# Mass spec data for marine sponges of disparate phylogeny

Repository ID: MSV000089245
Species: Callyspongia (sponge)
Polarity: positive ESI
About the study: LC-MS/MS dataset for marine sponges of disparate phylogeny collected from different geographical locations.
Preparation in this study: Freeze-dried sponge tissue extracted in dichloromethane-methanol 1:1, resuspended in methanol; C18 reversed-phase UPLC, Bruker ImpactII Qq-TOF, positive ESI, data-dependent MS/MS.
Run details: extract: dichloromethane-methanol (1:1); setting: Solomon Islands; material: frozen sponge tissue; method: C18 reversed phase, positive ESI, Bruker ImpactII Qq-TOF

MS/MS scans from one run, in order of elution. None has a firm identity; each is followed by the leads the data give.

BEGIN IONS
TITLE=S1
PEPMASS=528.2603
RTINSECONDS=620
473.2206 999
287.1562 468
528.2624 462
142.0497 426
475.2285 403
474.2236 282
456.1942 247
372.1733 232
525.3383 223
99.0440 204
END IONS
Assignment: By mass alone: 142.0497 C6H8NO3+, 99.0440 C5H7O2+.

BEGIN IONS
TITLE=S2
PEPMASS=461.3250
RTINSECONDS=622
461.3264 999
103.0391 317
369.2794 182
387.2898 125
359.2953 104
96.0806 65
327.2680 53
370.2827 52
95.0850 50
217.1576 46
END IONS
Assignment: By mass alone: 103.0391 C4H7O3+, 96.0806 C6H10N+, 95.0850 C7H11+.

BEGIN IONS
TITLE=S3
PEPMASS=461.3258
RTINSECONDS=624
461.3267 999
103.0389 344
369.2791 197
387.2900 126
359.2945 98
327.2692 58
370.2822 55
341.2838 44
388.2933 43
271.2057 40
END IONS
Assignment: By mass alone: 103.0389 C4H7O3+.

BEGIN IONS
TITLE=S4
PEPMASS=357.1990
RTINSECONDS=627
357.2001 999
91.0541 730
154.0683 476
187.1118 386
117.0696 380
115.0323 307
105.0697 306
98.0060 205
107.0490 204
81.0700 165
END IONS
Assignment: Ranked ion formulas (unconfirmed): C21H29N2OS+ 0.38. By mass alone: 117.0696 C9H9+, 107.0490 C7H7O+, 105.0697 C8H9+, 91.0541 C7H7+, 81.0700 C6H9+. Often a marker: 91.0541 (benzyl or tropylium); isomers are possible.

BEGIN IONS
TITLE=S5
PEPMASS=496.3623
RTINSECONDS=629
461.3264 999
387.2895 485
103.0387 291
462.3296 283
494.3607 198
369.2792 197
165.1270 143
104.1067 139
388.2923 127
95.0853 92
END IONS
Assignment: Ranked ion formulas (unconfirmed): C28H50NO6+ 0.41. Losses from the precursor: H2O + NH3 to 461.3264. By mass alone: 104.1067 C5H14NO+, 103.0387 C4H7O3+, 95.0853 C7H11+.

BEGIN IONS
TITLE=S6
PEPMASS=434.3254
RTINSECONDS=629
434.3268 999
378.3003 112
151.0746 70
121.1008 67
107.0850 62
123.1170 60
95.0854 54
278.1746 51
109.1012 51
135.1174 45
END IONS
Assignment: Tentative composition C26H44NO4+. Estimated probability 0.56.
Assigned peaks: 434.3268 C26H44NO4+ precursor; 378.3003 C23H40NO3+ (loss of C3H4O); 278.1746 C16H24NO3+ (loss of C10H20O); 151.0746 C9H11O2+; 135.1174 C10H15+; 123.1170 C9H15+; 121.1008 C9H13+; 109.1012 C8H13+; 107.0850 C8H11+; 95.0854 C7H11+

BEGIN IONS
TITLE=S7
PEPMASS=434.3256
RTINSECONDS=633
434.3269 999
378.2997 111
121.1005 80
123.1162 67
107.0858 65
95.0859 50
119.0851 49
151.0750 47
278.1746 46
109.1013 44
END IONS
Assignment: Tentative composition C26H44NO4+. Estimated probability 0.56.
Assigned peaks: 434.3269 C26H44NO4+ precursor; 378.2997 C23H40NO3+ (loss of C3H4O); 278.1746 C16H24NO3+ (loss of C10H20O); 151.0750 C9H11O2+; 123.1162 C9H15+; 121.1005 C9H13+; 119.0851 C9H11+; 109.1013 C8H13+; 107.0858 C8H11+; 95.0859 C7H11+

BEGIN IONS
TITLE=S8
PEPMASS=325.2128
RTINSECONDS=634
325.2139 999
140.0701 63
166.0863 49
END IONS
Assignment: The ion is C20H30NaO2+. Another ion of the same compound would help confirm this.

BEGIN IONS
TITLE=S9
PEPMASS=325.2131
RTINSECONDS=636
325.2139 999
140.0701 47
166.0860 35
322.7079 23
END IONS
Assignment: Tentative composition C20H30NaO2+. Another ion of the same compound would help confirm this.

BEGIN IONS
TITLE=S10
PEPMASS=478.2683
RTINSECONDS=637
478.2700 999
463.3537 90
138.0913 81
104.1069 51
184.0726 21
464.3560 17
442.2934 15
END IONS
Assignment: Losses from the precursor: HCl to 442.2934. By mass alone: 138.0913 C8H12NO+, 104.1069 C5H14NO+. Often a marker: 104.1069 (choline); isomers are possible.

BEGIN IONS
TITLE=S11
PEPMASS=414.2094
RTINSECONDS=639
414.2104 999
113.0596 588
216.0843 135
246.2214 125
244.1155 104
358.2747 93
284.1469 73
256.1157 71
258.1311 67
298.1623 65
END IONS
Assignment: Ranked ion formulas (unconfirmed): C24H32NO3S+ 0.29. By mass alone: 113.0596 C6H9O2+.

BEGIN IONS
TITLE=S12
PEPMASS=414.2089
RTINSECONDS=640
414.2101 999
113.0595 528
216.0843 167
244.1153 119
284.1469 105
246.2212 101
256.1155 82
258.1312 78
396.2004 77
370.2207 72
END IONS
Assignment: Ranked ion formulas (unconfirmed): C24H32NO3S+ 0.47. Losses from the precursor: H2O to 396.2004, CO2 to 370.2207. By mass alone: 113.0595 C6H9O2+.

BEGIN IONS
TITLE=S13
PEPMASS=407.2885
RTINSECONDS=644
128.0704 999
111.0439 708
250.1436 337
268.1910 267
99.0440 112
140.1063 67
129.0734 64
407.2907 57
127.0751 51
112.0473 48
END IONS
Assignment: [M+H]+ of C23H38N2O4, probably Ypaoamide B, COC(=CC(=O)N1C(=O)C=CC1CC(C)C)CCNC(=O)CCCCC(C)(C)C. Class: Carboxylic acids and derivatives. Estimated probability 0.74.
Assigned peaks: 407.2907 C23H39N2O4+ precursor; 268.1910 C15H26NO3+ (piece *C(=O)C=C(CCNC(=O)CCCCC(C)(C)C)OC); 250.1436 C14H20NO3+ (piece *CCC(=CC(=O)N1C(=O)C=CC1CC(C)C)OC); 140.1063 C8H14NO+ (piece *N1C(=O)C=CC1CC(C)C); 128.0704 C6H10NO2+; 127.0751 C7H11O2+; 111.0439 C6H7O2+; 99.0440 C5H7O2+
Structure candidates for C23H38N2O4 [M+H]+, most likely first: 74% Ypaoamide B, COC(=CC(=O)N1C(=O)C=CC1CC(C)C)CCNC(=O)CCCCC(C)(C)C; 26% none of these

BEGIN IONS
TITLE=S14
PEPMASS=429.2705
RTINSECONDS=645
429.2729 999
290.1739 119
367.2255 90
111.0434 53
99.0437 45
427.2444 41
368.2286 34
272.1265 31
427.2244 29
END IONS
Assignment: [M+Na]+ of C23H38N2O4, probably Ypaoamide B, COC(=CC(=O)N1C(=O)C=CC1CC(C)C)CCNC(=O)CCCCC(C)(C)C. Class: Carboxylic acids and derivatives. Estimated probability 0.70.
Assigned peaks: 429.2729 C23H38N2NaO4+ precursor; 290.1739 C17H24NO3+ (loss of C6H14NNaO); 272.1265 C14H19NNaO3+ (loss of C9H19NO); 111.0434 C6H7O2+; 99.0437 C5H7O2+
Structure candidates for C23H38N2O4 [M+Na]+, most likely first: 70% Ypaoamide B, COC(=CC(=O)N1C(=O)C=CC1CC(C)C)CCNC(=O)CCCCC(C)(C)C; 30% none of these

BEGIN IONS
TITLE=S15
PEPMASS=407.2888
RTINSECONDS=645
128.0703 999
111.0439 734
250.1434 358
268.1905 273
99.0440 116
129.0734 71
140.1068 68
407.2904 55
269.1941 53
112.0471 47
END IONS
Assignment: [M+H]+ of C23H38N2O4, probably Ypaoamide B, COC(=CC(=O)N1C(=O)C=CC1CC(C)C)CCNC(=O)CCCCC(C)(C)C. Class: Carboxylic acids and derivatives. Estimated probability 0.74.
Assigned peaks: 407.2904 C23H39N2O4+ precursor; 268.1905 C15H26NO3+ (piece *C(=O)C=C(CCNC(=O)CCCCC(C)(C)C)OC); 250.1434 C14H20NO3+ (piece *CCC(=CC(=O)N1C(=O)C=CC1CC(C)C)OC); 140.1068 C8H14NO+ (piece *N1C(=O)C=CC1CC(C)C); 128.0703 C6H10NO2+; 111.0439 C6H7O2+; 99.0440 C5H7O2+
Structure candidates for C23H38N2O4 [M+H]+, most likely first: 74% Ypaoamide B, COC(=CC(=O)N1C(=O)C=CC1CC(C)C)CCNC(=O)CCCCC(C)(C)C; 26% none of these

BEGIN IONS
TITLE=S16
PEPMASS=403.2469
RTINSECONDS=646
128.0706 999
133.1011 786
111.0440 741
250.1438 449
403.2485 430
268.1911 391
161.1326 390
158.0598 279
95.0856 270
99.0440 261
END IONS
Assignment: By mass alone: 161.1326 C12H17+, 133.1011 C10H13+, 128.0706 C6H10NO2+, 111.0440 C6H7O2+, 99.0440 C5H7O2+, 95.0856 C7H11+.

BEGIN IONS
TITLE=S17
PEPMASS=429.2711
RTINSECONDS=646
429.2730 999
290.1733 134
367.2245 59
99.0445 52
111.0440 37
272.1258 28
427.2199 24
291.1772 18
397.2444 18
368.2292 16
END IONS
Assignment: [M+Na]+ of C23H38N2O4, probably Ypaoamide B, COC(=CC(=O)N1C(=O)C=CC1CC(C)C)CCNC(=O)CCCCC(C)(C)C. Class: Carboxylic acids and derivatives. Estimated probability 0.73.
Assigned peaks: 429.2730 C23H38N2NaO4+ precursor; 397.2444 C22H34N2NaO3+ (loss of CH4O); 367.2245 C22H32NaO3+ (loss of CH6N2O); 272.1258 C14H19NNaO3+ (loss of C9H19NO); 111.0440 C6H7O2+; 99.0445 C5H7O2+
Structure candidates for C23H38N2O4 [M+Na]+, most likely first: 73% Ypaoamide B, COC(=CC(=O)N1C(=O)C=CC1CC(C)C)CCNC(=O)CCCCC(C)(C)C; 27% none of these

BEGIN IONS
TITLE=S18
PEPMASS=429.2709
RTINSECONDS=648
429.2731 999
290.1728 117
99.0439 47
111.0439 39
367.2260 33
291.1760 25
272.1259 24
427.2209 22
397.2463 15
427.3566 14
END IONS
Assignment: [M+Na]+ of C23H38N2O4, probably Ypaoamide B, COC(=CC(=O)N1C(=O)C=CC1CC(C)C)CCNC(=O)CCCCC(C)(C)C. Estimated probability 0.73.
Assigned peaks: 429.2731 C23H38N2NaO4+ precursor; 397.2463 C22H34N2NaO3+ (loss of CH4O); 272.1259 C14H19NNaO3+ (loss of C9H19NO); 111.0439 C6H7O2+; 99.0439 C5H7O2+
Structure candidates for C23H38N2O4 [M+Na]+, most likely first: 73% Ypaoamide B, COC(=CC(=O)N1C(=O)C=CC1CC(C)C)CCNC(=O)CCCCC(C)(C)C; 27% none of these

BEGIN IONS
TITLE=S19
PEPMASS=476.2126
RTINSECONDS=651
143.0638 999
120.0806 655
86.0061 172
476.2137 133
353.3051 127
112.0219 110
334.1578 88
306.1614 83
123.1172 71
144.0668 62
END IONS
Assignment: By mass alone: 123.1172 C9H15+, 120.0806 C8H10N+. Often a marker: 120.0806 (phenylalanine immonium); isomers are possible.

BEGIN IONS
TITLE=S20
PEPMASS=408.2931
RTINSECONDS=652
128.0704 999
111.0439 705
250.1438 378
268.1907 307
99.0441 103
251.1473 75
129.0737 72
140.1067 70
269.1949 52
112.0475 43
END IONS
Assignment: Ranked ion formulas (unconfirmed): C20H42NO7+ 0.47. By mass alone: 140.1067 C8H14NO+, 128.0704 C6H10NO2+, 111.0439 C6H7O2+, 99.0441 C5H7O2+.

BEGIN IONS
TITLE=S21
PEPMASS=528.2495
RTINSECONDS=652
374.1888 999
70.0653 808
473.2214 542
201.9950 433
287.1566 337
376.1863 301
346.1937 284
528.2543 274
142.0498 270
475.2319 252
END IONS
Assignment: By mass alone: 142.0498 C6H8NO3+, 70.0653 C4H8N+. Often a marker: 70.0653 (proline immonium); isomers are possible.

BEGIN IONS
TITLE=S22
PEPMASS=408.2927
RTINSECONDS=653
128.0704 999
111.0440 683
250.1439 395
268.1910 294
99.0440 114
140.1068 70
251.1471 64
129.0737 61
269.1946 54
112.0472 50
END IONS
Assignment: Ranked ion formulas (unconfirmed): C20H42NO7+ 0.47. By mass alone: 140.1068 C8H14NO+, 128.0704 C6H10NO2+, 111.0440 C6H7O2+, 99.0440 C5H7O2+.

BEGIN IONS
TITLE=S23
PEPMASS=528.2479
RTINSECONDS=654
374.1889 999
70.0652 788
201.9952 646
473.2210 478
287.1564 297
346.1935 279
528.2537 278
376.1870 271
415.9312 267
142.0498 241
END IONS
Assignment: Ranked ion formulas (unconfirmed): C29H39NO6P+ 0.15. By mass alone: 142.0498 C6H8NO3+, 70.0652 C4H8N+. Often a marker: 70.0652 (proline immonium); isomers are possible.

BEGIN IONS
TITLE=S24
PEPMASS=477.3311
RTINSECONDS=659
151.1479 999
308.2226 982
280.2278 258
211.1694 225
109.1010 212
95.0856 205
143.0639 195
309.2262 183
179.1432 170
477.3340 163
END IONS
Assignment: Ranked ion formulas (unconfirmed): C27H45N2O5+ 0.13. By mass alone: 151.1479 C11H19+, 109.1010 C8H13+, 95.0856 C7H11+.

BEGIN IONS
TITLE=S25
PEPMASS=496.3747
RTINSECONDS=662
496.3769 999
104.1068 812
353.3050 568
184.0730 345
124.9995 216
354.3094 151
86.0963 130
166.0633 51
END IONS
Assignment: Tentatively the lipid LPC O-17:0 (C25H54NO6P, [M+H]+). Estimated probability 0.67.
Assigned peaks: 496.3769 C25H55NO6P+ precursor; 353.3050 C22H41O3+ (loss of C3H14NO3P); 184.0730 C5H15NO4P+; 124.9995 C2H6O4P+; 104.1068 C5H14NO+; 86.0963 C5H12N+

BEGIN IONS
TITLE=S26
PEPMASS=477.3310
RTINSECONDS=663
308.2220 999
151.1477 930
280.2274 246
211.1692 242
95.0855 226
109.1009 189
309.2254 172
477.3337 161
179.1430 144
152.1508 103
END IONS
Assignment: Ranked ion formulas (unconfirmed): C27H45N2O5+ 0.19. By mass alone: 151.1477 C11H19+, 109.1009 C8H13+, 95.0855 C7H11+.

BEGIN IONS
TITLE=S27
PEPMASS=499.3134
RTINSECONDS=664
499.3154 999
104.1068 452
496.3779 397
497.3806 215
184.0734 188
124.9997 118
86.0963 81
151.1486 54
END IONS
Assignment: By mass alone: 151.1486 C11H19+, 104.1068 C5H14NO+, 86.0963 C5H12N+. Often a marker: 104.1068 (choline); isomers are possible.

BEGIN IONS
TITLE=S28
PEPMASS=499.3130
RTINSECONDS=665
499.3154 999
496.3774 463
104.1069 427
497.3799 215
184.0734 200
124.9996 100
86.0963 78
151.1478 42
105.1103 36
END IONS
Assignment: By mass alone: 151.1478 C11H19+, 104.1069 C5H14NO+, 86.0963 C5H12N+. Often a marker: 104.1069 (choline); isomers are possible.

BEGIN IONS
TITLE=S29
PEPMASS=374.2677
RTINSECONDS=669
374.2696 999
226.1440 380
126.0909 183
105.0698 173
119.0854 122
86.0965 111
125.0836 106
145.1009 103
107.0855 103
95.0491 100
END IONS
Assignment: Ion C23H36NO3+, likely [M+H]+ of C23H35NO3; structure open. Estimated probability 0.85.
Assigned peaks: 374.2696 C23H36NO3+ precursor; 226.1440 C12H20NO3+ (loss of C11H16); 145.1009 C11H13+; 126.0909 C7H12NO+; 119.0854 C9H11+; 107.0855 C8H11+; 105.0698 C8H9+; 95.0491 C6H7O+; 86.0965 C5H12N+

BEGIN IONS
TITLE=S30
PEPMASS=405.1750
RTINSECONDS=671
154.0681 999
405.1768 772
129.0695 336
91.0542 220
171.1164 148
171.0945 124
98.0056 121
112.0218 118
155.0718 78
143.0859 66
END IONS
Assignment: By mass alone: 171.1164 C13H15+, 143.0859 C11H11+, 129.0695 C10H9+, 91.0542 C7H7+. Often a marker: 91.0542 (benzyl or tropylium); isomers are possible.

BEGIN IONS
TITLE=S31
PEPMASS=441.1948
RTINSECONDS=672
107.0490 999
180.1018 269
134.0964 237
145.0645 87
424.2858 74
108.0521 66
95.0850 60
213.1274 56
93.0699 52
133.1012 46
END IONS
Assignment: Ranked ion formulas (unconfirmed): C19H29N4O8+ 0.16. By mass alone: 134.0964 C9H12N+, 107.0490 C7H7O+, 95.0850 C7H11+, 93.0699 C7H9+.

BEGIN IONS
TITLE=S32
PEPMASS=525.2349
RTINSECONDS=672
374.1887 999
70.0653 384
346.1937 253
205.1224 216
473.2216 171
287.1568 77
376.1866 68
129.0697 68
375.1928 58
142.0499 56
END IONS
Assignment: By mass alone: 142.0499 C6H8NO3+, 129.0697 C10H9+, 70.0653 C4H8N+. Often a marker: 70.0653 (proline immonium); isomers are possible.

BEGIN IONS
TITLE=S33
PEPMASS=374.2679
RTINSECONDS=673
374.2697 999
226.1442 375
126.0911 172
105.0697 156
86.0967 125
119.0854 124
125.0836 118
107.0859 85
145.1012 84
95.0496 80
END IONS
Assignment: Ion C23H36NO3+, likely [M+H]+ of C23H35NO3; structure open. Estimated probability 0.85.
Assigned peaks: 374.2697 C23H36NO3+ precursor; 226.1442 C12H20NO3+ (loss of C11H16); 145.1012 C11H13+; 126.0911 C7H12NO+; 119.0854 C9H11+; 107.0859 C8H11+; 105.0697 C8H9+; 95.0496 C6H7O+; 86.0967 C5H12N+

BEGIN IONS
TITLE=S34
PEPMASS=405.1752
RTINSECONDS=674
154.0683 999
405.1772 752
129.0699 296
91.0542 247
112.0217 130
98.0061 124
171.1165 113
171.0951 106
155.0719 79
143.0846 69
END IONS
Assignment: By mass alone: 171.1165 C13H15+, 143.0846 C11H11+, 129.0699 C10H9+, 91.0542 C7H7+. Often a marker: 91.0542 (benzyl or tropylium); isomers are possible.
